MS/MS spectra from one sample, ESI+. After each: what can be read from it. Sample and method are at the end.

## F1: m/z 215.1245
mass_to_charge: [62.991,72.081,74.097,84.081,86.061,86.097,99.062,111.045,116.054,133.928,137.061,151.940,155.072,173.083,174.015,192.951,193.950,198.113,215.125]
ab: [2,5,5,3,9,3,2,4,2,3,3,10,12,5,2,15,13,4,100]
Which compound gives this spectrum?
Unknown. It comes off at 104 s.

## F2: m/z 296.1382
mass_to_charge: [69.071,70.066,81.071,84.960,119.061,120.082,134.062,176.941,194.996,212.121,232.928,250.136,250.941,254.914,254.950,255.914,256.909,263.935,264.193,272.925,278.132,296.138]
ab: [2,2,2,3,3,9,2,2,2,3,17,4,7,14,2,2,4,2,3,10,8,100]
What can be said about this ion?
Low-mass fragments fit 81.071 C6H9+, 70.066 C4H8N+, 69.071 C5H9+. It comes off at 105 s.

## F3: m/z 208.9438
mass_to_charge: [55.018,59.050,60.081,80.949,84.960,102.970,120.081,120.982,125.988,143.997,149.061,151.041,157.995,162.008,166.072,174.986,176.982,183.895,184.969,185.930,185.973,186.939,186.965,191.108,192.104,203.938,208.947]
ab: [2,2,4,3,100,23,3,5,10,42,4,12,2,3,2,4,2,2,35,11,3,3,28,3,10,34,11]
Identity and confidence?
Likely inorganic or metal-containing ion. It comes off at 105 s.

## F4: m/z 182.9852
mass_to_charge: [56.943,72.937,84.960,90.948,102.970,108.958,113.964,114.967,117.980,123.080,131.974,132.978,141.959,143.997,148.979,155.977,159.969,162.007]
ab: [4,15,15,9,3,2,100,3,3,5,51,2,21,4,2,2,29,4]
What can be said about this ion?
Likely inorganic or metal-containing ion. It comes off at 106 s.

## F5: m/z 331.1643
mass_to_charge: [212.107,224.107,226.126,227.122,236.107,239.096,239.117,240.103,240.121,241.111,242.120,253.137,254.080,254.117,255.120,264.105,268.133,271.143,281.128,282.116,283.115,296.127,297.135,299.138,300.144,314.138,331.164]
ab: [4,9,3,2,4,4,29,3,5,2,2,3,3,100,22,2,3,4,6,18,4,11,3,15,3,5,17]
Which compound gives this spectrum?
Likely formula C18H22N2O4 ([M+H]+, ion C18H23N2O4+). It comes off at 107 s.
Assigned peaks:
  224.107 C15H14NO+
  239.117 C15H15N2O+
  254.117 C16H16NO2+
  281.128 C17H17N2O2+
  296.127 C18H18NO3+
  299.138 C17H19N2O3+
  314.138 C18H20NO4+
  331.164 C18H23N2O4+ (precursor)

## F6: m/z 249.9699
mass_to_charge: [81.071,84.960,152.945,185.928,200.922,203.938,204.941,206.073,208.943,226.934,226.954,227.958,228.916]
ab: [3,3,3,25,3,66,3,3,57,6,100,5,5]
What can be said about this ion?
Likely inorganic or metal-containing ion. It comes off at 109 s.

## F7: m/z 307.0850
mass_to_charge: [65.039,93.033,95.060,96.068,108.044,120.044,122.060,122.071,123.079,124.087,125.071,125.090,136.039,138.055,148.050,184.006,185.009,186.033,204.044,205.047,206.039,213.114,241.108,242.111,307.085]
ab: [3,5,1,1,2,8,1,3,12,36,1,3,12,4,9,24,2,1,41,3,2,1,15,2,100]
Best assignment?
Likely Cc1cc(C)nc(NS(=O)(=O)c2ccc(NC=O)cc2)n1 (C13H14N4O3S, [M+H]+). Likely class: Benzene and substituted derivatives. It comes off at 111 s.
Assigned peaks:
  65.039 C5H5+
  93.033 C6H5O+
  108.044 C6H6NO+
  120.044 C7H6NO+
  122.071 C6H8N3+
  123.079 C6H9N3+•
  124.087 C6H10N3+
  136.039 C7H6NO2+
  138.055 C7H8NO2+
  148.050 C7H6N3O+
  184.006 C7H6NO3S+
  204.044 C6H10N3O3S+
  241.108 C13H13N4O+
  307.085 C13H15N4O3S+ (precursor)
Ranked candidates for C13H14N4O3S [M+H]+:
  Cc1cc(C)nc(NS(=O)(=O)c2ccc(NC=O)cc2)n1 (0.73)
  other (0.27)

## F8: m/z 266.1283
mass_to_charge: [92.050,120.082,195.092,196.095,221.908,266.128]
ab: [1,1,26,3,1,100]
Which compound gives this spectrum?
Likely formula C16H15N3O ([M+H]+, ion C16H16N3O+). It comes off at 111 s.
Assigned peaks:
  195.092 C13H11N2+
  266.128 C16H16N3O+ (precursor)

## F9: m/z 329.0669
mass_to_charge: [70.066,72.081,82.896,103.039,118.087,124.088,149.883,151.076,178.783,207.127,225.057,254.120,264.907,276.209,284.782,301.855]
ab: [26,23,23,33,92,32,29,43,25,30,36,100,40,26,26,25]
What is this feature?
Low-mass fragments fit 118.087 C5H12NO2+, 103.039 C4H7O3+, 72.081 C4H10N+, 70.066 C4H8N+. It comes off at 112 s.

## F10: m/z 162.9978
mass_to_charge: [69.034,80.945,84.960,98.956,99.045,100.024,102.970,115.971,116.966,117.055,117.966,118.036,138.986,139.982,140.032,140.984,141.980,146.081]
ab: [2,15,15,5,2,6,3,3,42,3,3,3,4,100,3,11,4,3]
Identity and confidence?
Likely inorganic or metal-containing ion. It comes off at 112 s.

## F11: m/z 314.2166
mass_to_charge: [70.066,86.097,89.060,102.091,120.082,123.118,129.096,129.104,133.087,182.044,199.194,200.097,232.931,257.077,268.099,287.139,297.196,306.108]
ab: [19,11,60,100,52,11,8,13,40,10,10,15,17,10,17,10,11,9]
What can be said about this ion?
Low-mass fragments fit 123.118 C9H15+, 89.060 C4H9O2+, 86.097 C5H12N+, 70.066 C4H8N+. It comes off at 112 s.

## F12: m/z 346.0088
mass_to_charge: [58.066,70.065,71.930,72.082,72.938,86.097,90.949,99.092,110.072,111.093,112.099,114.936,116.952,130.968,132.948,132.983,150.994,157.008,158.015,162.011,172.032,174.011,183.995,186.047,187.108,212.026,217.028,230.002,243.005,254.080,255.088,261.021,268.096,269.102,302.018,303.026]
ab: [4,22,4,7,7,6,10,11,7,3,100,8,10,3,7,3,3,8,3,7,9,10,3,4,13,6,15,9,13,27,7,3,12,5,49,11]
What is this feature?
Mass differences fit CO2 to 302.018. Low-mass fragments fit 99.092 C5H11N2+, 86.097 C5H12N+, 72.082 C4H10N+, 70.065 C4H8N+. It comes off at 113 s.

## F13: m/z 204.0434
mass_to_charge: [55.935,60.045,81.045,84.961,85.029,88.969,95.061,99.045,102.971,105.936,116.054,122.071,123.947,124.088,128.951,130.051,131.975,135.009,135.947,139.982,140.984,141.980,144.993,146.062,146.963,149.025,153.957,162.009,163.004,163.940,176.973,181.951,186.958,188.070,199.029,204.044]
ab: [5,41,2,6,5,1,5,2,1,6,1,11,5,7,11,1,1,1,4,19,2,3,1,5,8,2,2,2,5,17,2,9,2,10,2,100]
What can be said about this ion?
Tentative composition C6H10N3O3S+. The call may need more than this one scan. It comes off at 115 s.

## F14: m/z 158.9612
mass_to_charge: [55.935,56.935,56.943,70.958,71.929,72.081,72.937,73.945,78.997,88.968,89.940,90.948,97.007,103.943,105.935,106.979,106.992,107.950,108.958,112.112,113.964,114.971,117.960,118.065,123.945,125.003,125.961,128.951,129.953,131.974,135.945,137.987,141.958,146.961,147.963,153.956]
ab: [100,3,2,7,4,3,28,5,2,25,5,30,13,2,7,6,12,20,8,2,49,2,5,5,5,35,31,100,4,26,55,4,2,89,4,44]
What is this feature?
Likely inorganic or metal-containing ion. It comes off at 116 s.

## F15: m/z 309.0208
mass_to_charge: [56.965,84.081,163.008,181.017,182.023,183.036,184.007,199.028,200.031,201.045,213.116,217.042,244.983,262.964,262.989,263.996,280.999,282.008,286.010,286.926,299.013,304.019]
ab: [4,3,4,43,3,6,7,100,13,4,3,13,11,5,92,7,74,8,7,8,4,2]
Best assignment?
Likely calcium adduct ion: CaC11H13N2O4S+. It comes off at 117 s.

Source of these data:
Organism: Homo sapiens
Instrument: Q Exactive
Preparation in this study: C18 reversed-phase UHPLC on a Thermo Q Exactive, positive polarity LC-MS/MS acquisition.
Method: C18 RP-UHPLC, positive mode, Q Exactive
Material: blood plasma
Data set: ONR HumanStudy
MassIVE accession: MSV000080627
